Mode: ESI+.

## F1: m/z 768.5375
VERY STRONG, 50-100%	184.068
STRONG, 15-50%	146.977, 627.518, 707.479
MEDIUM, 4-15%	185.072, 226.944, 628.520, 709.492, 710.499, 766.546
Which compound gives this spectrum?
Losses from the precursor: C2H8NO4P to 627.518. No confident formula. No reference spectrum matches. Observed at 9.5 min.

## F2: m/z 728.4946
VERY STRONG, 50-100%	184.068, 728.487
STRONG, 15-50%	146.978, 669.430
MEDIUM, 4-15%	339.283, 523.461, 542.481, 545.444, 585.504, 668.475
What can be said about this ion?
Losses from the precursor: C2H4O2 to 668.475. No confident formula. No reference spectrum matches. Observed at 9.1 min.

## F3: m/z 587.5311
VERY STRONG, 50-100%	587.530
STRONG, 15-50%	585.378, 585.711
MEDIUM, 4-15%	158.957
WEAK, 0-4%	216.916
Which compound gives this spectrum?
Likely inorganic or metal-containing ion. A better scan would help confirm this. (p = 0.61). Observed at 9.9 min.

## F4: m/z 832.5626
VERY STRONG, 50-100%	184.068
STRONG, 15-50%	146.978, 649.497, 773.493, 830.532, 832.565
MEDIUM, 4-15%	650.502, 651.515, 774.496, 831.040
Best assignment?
Losses from the precursor: C3H9N to 773.493. No confident formula. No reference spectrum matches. Observed at 9.1 min.

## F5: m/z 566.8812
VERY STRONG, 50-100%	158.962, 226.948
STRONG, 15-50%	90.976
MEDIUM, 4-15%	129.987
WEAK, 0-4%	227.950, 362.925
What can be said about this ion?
Likely inorganic or metal-containing ion. (p = 0.80). Observed at 11.3 min.

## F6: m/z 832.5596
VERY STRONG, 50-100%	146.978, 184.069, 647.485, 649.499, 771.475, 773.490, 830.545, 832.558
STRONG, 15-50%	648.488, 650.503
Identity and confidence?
Losses from the precursor: C3H9N to 773.490. No confident formula. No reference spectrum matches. Observed at 9.3 min.

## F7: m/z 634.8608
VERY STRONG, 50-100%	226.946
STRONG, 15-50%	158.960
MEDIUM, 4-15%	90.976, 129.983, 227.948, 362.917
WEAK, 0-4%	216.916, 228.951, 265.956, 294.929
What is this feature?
Likely inorganic or metal-containing ion. (p = 0.80). Observed at 10.9 min.

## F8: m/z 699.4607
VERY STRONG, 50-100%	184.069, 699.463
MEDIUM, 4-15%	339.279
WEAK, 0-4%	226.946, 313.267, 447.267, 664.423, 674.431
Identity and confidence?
Tentative composition C37H68N2O8P+. A better scan would help confirm this. Observed at 8.9 min.

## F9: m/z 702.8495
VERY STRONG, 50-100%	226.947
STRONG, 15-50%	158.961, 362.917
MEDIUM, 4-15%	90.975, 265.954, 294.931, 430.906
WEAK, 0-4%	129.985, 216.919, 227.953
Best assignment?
Probably not a sample metabolite as such: salt cluster ion, C7H14O21P2Na9+. (p = 0.82). Observed at 10.9 min.

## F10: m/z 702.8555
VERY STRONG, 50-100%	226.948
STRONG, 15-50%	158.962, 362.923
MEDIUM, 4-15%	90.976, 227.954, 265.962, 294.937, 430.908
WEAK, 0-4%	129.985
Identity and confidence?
Probably not a sample metabolite as such: salt cluster ion, C7H14O21P2Na9+. (p = 0.82). Observed at 11.5 min.

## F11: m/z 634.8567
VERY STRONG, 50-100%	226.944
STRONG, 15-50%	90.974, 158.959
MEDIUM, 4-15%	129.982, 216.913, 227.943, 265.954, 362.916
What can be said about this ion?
Likely inorganic or metal-containing ion. (p = 0.80). Observed at 10.3 min.

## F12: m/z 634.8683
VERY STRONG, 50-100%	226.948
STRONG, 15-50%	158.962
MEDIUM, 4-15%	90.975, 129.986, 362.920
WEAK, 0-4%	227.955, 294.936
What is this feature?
Likely inorganic or metal-containing ion. (p = 0.80). Observed at 11.3 min.

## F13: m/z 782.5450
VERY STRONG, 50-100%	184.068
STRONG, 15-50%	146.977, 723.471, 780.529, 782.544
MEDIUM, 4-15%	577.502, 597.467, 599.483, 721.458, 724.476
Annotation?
Losses from the precursor: C3H9N to 723.471. No confident formula. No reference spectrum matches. Observed at 9.6 min.

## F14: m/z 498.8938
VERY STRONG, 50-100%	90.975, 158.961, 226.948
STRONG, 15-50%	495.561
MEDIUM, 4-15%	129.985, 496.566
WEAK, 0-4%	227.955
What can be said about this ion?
Likely inorganic or metal-containing ion. (p = 0.80). Observed at 11.2 min.

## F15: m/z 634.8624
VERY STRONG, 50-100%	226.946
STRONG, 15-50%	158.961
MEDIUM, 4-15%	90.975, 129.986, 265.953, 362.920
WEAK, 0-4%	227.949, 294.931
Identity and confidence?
Likely inorganic or metal-containing ion. (p = 0.80). Observed at 10.8 min.

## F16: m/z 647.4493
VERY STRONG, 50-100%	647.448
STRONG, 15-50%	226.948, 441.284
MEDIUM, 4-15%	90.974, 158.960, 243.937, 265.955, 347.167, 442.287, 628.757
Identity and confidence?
Tentative composition C42H64O3P+. A better scan would help confirm this. Observed at 10.7 min.

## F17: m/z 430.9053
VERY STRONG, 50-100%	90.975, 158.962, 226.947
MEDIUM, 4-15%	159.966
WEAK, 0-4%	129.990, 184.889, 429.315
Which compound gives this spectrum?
Likely inorganic or metal-containing ion. (p = 0.80). Observed at 11.1 min.

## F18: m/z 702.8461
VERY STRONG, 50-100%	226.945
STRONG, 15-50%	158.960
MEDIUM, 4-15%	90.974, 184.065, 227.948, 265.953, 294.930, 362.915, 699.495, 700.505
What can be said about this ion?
Probably not a sample metabolite as such: salt cluster ion, C7H14O21P2Na9+. A better scan would help confirm this. (p = 0.79). Observed at 10.4 min.

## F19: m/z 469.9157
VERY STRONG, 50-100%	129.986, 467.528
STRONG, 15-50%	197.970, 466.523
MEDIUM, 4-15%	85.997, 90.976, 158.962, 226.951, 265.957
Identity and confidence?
Likely inorganic or metal-containing ion. (p = 0.80). Observed at 11.1 min.

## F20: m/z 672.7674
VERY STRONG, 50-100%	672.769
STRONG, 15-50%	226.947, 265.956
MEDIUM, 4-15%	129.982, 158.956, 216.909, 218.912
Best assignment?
Likely inorganic or metal-containing ion. (p = 0.80). Observed at 10.4 min.

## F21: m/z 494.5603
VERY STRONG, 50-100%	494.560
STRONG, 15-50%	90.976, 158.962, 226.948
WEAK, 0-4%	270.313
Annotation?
Likely inorganic or metal-containing ion. A better scan would help confirm this. (p = 0.75). Observed at 11.5 min.

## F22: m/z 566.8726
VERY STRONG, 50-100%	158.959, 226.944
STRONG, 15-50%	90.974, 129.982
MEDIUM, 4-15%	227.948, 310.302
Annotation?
Likely inorganic or metal-containing ion. (p = 0.80). Observed at 10.2 min.

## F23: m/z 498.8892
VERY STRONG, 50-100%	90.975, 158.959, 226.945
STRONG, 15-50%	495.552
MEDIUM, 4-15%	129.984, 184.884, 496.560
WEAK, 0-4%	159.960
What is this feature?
Likely inorganic or metal-containing ion. (p = 0.80). Observed at 10.6 min.

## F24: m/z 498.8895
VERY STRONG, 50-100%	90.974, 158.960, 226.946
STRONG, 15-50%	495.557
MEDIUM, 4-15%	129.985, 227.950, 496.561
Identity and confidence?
Likely inorganic or metal-containing ion. (p = 0.80). Observed at 10.7 min.

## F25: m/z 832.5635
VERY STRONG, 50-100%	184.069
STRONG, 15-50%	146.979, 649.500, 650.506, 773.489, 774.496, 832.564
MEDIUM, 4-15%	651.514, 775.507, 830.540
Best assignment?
Losses from the precursor: C3H9N to 773.489. No confident formula. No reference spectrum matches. Observed at 9.1 min.

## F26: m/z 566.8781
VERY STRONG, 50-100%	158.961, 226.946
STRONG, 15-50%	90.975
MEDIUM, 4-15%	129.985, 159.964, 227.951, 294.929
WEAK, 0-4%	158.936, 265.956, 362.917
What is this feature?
Likely inorganic or metal-containing ion. (p = 0.80). Observed at 10.7 min.

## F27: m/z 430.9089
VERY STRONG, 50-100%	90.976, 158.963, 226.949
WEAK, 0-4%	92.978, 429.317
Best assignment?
Likely inorganic or metal-containing ion. (p = 0.80). Observed at 11.6 min.

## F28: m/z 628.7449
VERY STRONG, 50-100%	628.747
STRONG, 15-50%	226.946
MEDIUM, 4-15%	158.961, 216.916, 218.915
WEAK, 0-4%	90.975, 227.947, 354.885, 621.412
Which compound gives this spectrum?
Likely inorganic or metal-containing ion. (p = 0.80). Observed at 10.7 min.

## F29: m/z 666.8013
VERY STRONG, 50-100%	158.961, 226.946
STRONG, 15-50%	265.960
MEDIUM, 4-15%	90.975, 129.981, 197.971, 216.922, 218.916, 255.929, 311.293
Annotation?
Likely inorganic or metal-containing ion. (p = 0.80). Observed at 11.1 min.

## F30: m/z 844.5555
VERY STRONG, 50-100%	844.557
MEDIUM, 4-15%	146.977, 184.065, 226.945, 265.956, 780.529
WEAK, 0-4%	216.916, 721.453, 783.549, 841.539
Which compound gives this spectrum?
Tentative composition C45H83NO11P+. A better scan would help confirm this. (p = 0.68). Observed at 10.0 min.
Annotated peaks: 844.557 = precursor; 721.453 = C37H70O11P+

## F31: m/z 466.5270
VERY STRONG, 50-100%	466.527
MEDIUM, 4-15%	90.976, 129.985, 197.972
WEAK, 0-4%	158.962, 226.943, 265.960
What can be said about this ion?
Likely inorganic or metal-containing ion. (p = 0.80). Observed at 11.2 min.

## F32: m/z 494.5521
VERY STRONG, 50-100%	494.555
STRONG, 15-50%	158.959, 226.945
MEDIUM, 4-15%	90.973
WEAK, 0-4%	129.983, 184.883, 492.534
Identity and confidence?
Likely inorganic or metal-containing ion. (p = 0.80). Observed at 10.4 min.

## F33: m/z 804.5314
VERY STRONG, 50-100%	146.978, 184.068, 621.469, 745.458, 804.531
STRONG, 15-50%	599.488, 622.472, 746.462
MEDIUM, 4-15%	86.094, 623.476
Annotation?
Losses from the precursor: C3H9N to 745.458. Low-mass fragments fit 86.094 C5H12N+. No confident formula. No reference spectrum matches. Observed at 9.2 min.

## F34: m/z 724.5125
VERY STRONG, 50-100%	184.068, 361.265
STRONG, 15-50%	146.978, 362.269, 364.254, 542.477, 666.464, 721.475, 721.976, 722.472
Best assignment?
Tentative composition C39H76NNaO7P+. This ion alone may not settle the call. (p = 0.80). Observed at 8.9 min.

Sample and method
Species: Mus musculus
MS platform: impact
Preparation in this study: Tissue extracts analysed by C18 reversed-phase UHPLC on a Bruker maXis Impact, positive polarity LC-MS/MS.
Material: uterus
Treatment: Trichomonas colonization
Method: C18 RP-UHPLC positive maXis Impact
MassIVE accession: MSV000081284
